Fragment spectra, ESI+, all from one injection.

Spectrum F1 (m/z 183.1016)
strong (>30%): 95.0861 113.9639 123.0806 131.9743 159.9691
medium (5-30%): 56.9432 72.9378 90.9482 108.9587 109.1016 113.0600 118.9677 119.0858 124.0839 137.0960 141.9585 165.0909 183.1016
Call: C10H15O3+; most likely C10H14O3 as [M+H]+. No structure assigned. Some main peaks are unassigned, so the spectrum may be mixed. Retention time: 6.5 min.

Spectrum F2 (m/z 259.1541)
strong (>30%): 97.1018 [C7H13+] 125.0964 189.1123 [C9H17O4+] 203.1278 [C10H19O4+] 259.1538 [C13H23O5+ (precursor)]
medium (5-30%): 55.0552 [C4H7+] 57.0345 [C3H5O+] 67.0552 [C5H7+] 79.0550 [C6H7+] 83.0862 [C6H11+] 93.0705 [C7H9+] 107.0860 [C8H11+] 109.1016 [C8H13+] 111.0808 [C7H11O+] 123.0808 135.0807 [C9H11O+] 153.0915 [C9H13O2+] 171.1016 [C9H15O3+]
Call: C13H23O5+; most likely C13H22O5 as [M+H]+. No structure assigned. Class: Fatty Acyls. Estimated probability 0.87. Retention time: 6.6 min.
Chance of each structure for C13H22O5 [M+H]+: COC(=O)CCCCCCCC(=O)OCC1CO1 (in silico) (0.05); 9-[(3-methyloxiran-2-yl)methoxy]-9-oxononanoic acid, CC1OC1COC(=O)CCCCCCCC(=O)O (0.04); 10-(oxiran-2-ylmethoxy)-10-oxodecanoic acid, O=C(O)CCCCCCCCC(=O)OCC1CO1 (0.03); something else (0.88)

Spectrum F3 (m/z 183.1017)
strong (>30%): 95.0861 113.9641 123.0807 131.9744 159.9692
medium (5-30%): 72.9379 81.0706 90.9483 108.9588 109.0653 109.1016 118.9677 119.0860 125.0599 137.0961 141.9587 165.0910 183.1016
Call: C10H15O3+; most likely C10H14O3 as [M+H]+. No structure assigned. Some main peaks are unassigned, so the spectrum may be mixed. Retention time: 7.0 min.

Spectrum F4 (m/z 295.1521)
strong (>30%): 123.0420 [C5H8NaO2+] 181.0835 [C8H14NaO3+] 295.1519 [C14H24NaO5+ (precursor)]
medium (5-30%): 81.0705 [C6H9+] 95.0861 [C7H11+] 97.0651 [C6H9O+] 99.0445 [C5H7O2+] 107.0859 [C8H11+] 109.0653 [C7H9O+] 109.1015 [C8H13+] 111.0446 [C6H7O2+] 119.0859 [C9H11+] 123.0808 137.0577 [C6H10NaO2+] 137.0959 179.0686 [C8H12NaO3+] 195.1001 [C9H16NaO3+] 237.1105 [C11H18NaO4+]
Call: Tentative composition C14H24NaO5+. A better scan would help confirm this. Estimated probability 0.71. Retention time: 7.1 min.

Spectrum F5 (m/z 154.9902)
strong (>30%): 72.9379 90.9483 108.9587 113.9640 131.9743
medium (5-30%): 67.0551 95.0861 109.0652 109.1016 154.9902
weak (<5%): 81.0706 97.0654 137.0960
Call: Probably not a sample metabolite as such: iron adduct ion, FeC4H7N2O+. Estimated probability 0.96. Retention time: 7.2 min.

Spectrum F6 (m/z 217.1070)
strong (>30%): 111.0444 [C6H7O2+] 129.0548 [C6H9O3+] 155.0703 [C8H11O3+] 173.0809 [C8H13O4+] 217.1063 [C10H17O5+ (precursor)]
medium (5-30%): 55.0551 [C4H7+] 83.0498 [C5H7O+] 89.0604 [C4H9O2+] 101.0602 [C5H9O2+] 127.0755 [C7H11O2+] 156.0736 174.0844 199.0956
weak (<5%): 89.0238 [C3H5O3+] 151.9379 176.9715
Call: [M+H]+ of C10H16O5; a weak lead is Lactone G (AA-DEG), O=C1CCCCC(=O)OCCOCCO1 or something close to it. Estimated probability 0.62. Retention time: 7.5 min.
Chance of each structure for C10H16O5 [M+H]+: Lactone G (AA-DEG), O=C1CCCCC(=O)OCCOCCO1 (0.41); something else (0.59)

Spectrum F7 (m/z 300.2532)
strong (>30%): 100.1126 [C6H14N+] 114.1281 [C7H16N+] 172.1332 [C9H18NO2+] 186.1488 [C10H20NO2+]
medium (5-30%): 55.0552 [C4H7+] 69.0706 [C5H9+] 95.0861 [C7H11+] 97.0653 [C6H9O+] 97.1017 [C7H13+] 109.0652 [C7H9O+] 109.1015 [C8H13+] 113.0602 [C6H9O2+] 121.1015 123.0805 140.1068 [C8H14NO+] 154.1228 [C9H16NO+] 173.1364 300.2536 [C17H34NO3+ (precursor)]
Call: Tentative composition C17H34NO3+. Estimated probability 0.82. Retention time: 7.5 min.

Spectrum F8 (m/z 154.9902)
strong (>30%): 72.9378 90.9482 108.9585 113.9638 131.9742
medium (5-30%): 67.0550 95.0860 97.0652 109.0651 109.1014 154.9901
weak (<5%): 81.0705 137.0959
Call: Probably not a sample metabolite as such: iron adduct ion, FeC4H7N2O+. Estimated probability 0.96. Retention time: 7.6 min.

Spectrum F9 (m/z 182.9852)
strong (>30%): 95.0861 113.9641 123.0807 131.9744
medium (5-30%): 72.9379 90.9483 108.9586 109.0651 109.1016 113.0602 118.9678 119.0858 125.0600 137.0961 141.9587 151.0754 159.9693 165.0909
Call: Reads as inorganic or metal-containing ion. Estimated probability 0.80. Retention time: 7.6 min.

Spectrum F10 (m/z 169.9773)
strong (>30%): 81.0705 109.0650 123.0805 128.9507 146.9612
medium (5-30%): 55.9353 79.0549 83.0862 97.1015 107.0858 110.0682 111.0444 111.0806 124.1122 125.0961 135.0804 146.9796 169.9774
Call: Reads as inorganic or metal-containing ion. A better scan would help confirm this. Estimated probability 0.78. Retention time: 7.7 min.

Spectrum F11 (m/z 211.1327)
strong (>30%): 109.0652 [C7H9O+] 111.0810 [C7H11O+] 123.0808 146.9615 151.1118 [C10H15O+] 193.1224 [C12H17O2+]
medium (5-30%): 81.0707 [C6H9+] 95.0862 [C7H11+] 107.0860 [C8H11+] 109.1016 [C8H13+] 119.0860 [C9H11+] 123.1170 128.9508 147.1167 [C11H15+] 151.0755 [C9H11O2+] 165.0913 [C10H13O2+] 165.1276 [C11H17O+] 211.1322 [C12H19O3+ (precursor)]
Call: C12H19O3+; most likely C12H18O3 as [M+H]+. No structure assigned. Estimated probability 0.85. Retention time: 7.8 min.
Chance of each structure for C12H18O3 [M+H]+: Jasmonic acid, CCC=CCC1C(=O)CCC1CC(=O)O (0.14); something else (0.86)

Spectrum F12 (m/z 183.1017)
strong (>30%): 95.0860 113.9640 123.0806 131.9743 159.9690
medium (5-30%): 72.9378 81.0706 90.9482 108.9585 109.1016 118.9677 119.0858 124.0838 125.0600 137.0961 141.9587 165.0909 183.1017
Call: C10H15O3+; most likely C10H14O3 as [M+H]+. No structure assigned. Some main peaks are unassigned, so the spectrum may be mixed. Retention time: 7.8 min.

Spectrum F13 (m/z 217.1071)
strong (>30%): 111.0447 [C6H7O2+] 129.0551 [C6H9O3+] 155.0706 [C8H11O3+] 173.0813 [C8H13O4+] 217.1069 [C10H17O5+ (precursor)]
medium (5-30%): 55.0553 [C4H7+] 83.0500 [C5H7O+] 89.0242 [C3H5O3+] 89.0606 [C4H9O2+] 101.0604 [C5H9O2+] 127.0756 [C7H11O2+] 156.0742 199.0964 [C10H15O4+]
weak (<5%): 151.9381 153.9371 175.1125
Call: [M+H]+ of C10H16O5; a weak lead is Lactone G (AA-DEG), O=C1CCCCC(=O)OCCOCCO1 or something close to it. Estimated probability 0.62. Retention time: 8.0 min.
Chance of each structure for C10H16O5 [M+H]+: Lactone G (AA-DEG), O=C1CCCCC(=O)OCCOCCO1 (0.41); something else (0.59)

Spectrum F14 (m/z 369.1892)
strong (>30%): 123.0416 [C5H8NaO2+] 369.1879 [C17H30NaO7+ (precursor)]
medium (5-30%): 95.0860 [C7H11+] 97.0653 [C6H9O+] 109.0650 [C7H9O+] 109.1014 [C8H13+] 111.0807 [C7H11O+] 121.1013 123.0805 137.0961 179.1050 [C9H16NaO2+] 181.0838 [C8H14NaO3+] 183.0630 [C7H12NaO4+] 195.1003 [C9H16NaO3+] 223.0938 [C10H16NaO4+] 237.1100 [C11H18NaO4+] 295.1518 [C14H24NaO5+] 327.0775
Call: C17H30NaO7+; most likely C17H30O7 as [M+Na]+. No structure assigned. Estimated probability 0.84. Retention time: 8.0 min.

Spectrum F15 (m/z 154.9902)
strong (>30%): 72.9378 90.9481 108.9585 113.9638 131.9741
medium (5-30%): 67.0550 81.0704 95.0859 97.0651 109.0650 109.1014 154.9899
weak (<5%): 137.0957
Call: Probably not a sample metabolite as such: iron adduct ion, FeC4H7N2O+. Estimated probability 0.96. Retention time: 8.1 min.

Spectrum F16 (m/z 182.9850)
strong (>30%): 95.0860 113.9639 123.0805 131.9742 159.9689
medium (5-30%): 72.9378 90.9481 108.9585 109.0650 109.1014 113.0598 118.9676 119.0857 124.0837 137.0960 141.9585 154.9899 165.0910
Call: Reads as inorganic or metal-containing ion. Estimated probability 0.80. Retention time: 8.3 min.

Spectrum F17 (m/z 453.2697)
strong (>30%): 59.0501 [C3H7O+] 81.0343 [C5H5O+] 101.0603 [C5H9O2+] 113.0601 [C6H9O2+] 143.0704 [C7H11O3+] 167.0702 [C9H11O3+]
medium (5-30%): 57.0344 [C3H5O+] 83.0499 [C5H7O+] 85.0290 [C4H5O2+] 87.0446 [C4H7O2+] 97.0653 [C6H9O+] 99.0447 [C5H7O2+] 109.0285 [C6H5O2+] 115.0758 [C6H11O2+] 123.0807 139.0754 [C8H11O2+] 185.0815 [C9H13O4+] 225.1122 [C12H17O4+]
Call: C21H41O10+; most likely C21H40O10 as [M+H]+. No structure assigned. Estimated probability 0.75. Retention time: 8.4 min.

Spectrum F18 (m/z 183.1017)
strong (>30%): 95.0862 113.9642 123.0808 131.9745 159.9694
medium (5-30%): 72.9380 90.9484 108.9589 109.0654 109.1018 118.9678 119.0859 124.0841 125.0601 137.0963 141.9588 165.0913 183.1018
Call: C10H15O3+; most likely C10H14O3 as [M+H]+. No structure assigned. Some main peaks are unassigned, so the spectrum may be mixed. Retention time: 8.4 min.

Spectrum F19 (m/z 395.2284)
strong (>30%): 59.0501 [C3H7O+] 81.0343 [C5H5O+] 101.0603 [C5H9O2+] 113.0602 [C6H9O2+] 143.0703 [C7H11O3+] 167.0705 [C9H11O3+]
medium (5-30%): 57.0344 [C3H5O+] 69.0343 [C4H5O+] 85.0291 [C4H5O2+] 87.0448 [C4H7O2+] 97.0655 [C6H9O+] 99.0447 [C5H7O2+] 123.0809 127.0393 [C6H7O3+] 139.0754 [C8H11O2+] 159.1017 [C8H15O3+] 185.0818 [C9H13O4+] 223.0945
Call: Tentative composition C18H35O9+. Estimated probability 0.59. Retention time: 8.4 min.

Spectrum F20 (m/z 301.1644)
strong (>30%): 59.0502 [C3H7O+] 81.0343 [C5H5O+] 185.0811 [C9H13O4+] 301.1651 [C15H25O6+ (precursor)]
medium (5-30%): 57.0345 [C3H5O+] 83.0501 [C5H7O+] 87.0448 [C4H7O2+] 97.0653 [C6H9O+] 99.0447 [C5H7O2+] 101.0604 [C5H9O2+] 109.0290 [C6H5O2+] 109.0652 [C7H9O+] 111.0445 [C6H7O2+] 125.0235 [C6H5O3+] 127.0393 [C6H7O3+] 139.0755 [C8H11O2+] 167.0708 [C9H11O3+] 225.1126 [C12H17O4+]
Call: C15H25O6+; most likely C15H24O6 as [M+H]+. No structure assigned. Estimated probability 0.80. Retention time: 8.5 min.
Chance of each structure for C15H24O6 [M+H]+: CC1(C)OC2C3OC(C)(C)OC3C3OC(C)(C)OC3C2O1 (0.14); C=CCOCC1OC2OC(C)(C)OC2C2OC(C)(C)OC12 (0.04); something else (0.82)

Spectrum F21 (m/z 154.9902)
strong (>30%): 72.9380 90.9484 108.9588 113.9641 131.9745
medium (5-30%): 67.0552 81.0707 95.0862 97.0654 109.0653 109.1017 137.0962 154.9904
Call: Probably not a sample metabolite as such: iron adduct ion, FeC4H7N2O+. Estimated probability 0.96. Retention time: 8.6 min.

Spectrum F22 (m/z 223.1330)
strong (>30%): 93.0705 [C7H9+] 107.0860 [C8H11+] 113.9640 121.0651 [C8H9O+] 121.1015 123.0808 131.9743 141.9586 155.9747 159.9692 163.1117 [C11H15O+] 165.0548 [C9H9O3+] 165.0910 [C10H13O2+] 177.1276 [C12H17O+] 177.9566 200.9724 223.1327 [C13H19O3+ (precursor)]
medium (5-30%): 58.0660
Call: C13H19O3+; most likely C13H18O3 as [M+H]+. No structure assigned. Estimated probability 0.74. Retention time: 8.7 min.

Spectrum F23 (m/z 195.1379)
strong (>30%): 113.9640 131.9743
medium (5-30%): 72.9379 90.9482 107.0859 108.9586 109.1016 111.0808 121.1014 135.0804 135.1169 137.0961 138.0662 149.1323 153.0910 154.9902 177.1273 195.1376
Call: C12H19O2+; most likely C12H18O2 as [M+H]+. No structure assigned. Some main peaks are unassigned, so the spectrum may be mixed. Retention time: 8.7 min.

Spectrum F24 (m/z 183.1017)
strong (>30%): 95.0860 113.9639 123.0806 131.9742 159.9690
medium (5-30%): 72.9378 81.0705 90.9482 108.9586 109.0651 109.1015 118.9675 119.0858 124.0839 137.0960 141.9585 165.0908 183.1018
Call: C10H15O3+; most likely C10H14O3 as [M+H]+. No structure assigned. Some main peaks are unassigned, so the spectrum may be mixed. Retention time: 8.8 min.

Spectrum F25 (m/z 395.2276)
strong (>30%): 59.0500 [C3H7O+] 81.0341 [C5H5O+] 101.0601 [C5H9O2+] 113.0600 [C6H9O2+] 143.0702 [C7H11O3+] 167.0701 [C9H11O3+] 185.0807 [C9H13O4+]
medium (5-30%): 57.0344 [C3H5O+] 69.0343 [C4H5O+] 83.0498 [C5H7O+] 85.0290 [C4H5O2+] 87.0446 [C4H7O2+] 99.0447 [C5H7O2+] 109.0288 [C6H5O2+] 127.0390 [C6H7O3+] 139.0752 [C8H11O2+] 159.1013 [C8H15O3+] 177.1115
Call: Tentative composition C18H35O9+. Estimated probability 0.59. Retention time: 8.8 min.

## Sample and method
Source given for the study: environmental samples
Study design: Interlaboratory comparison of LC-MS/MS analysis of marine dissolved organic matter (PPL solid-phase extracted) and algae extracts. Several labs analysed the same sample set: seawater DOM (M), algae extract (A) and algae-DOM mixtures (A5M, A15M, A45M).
Preparation in this study: PPL solid-phase extraction of DOM; reversed-phase LC-MS/MS, mostly positive mode, on Orbitrap instruments (Q Exactive, Q Exactive HF, LTQ Orbitrap Elite, ID-X).
This injection: material: algae extract; method: laboratory 12; extract: PPL solid-phase extraction
Project: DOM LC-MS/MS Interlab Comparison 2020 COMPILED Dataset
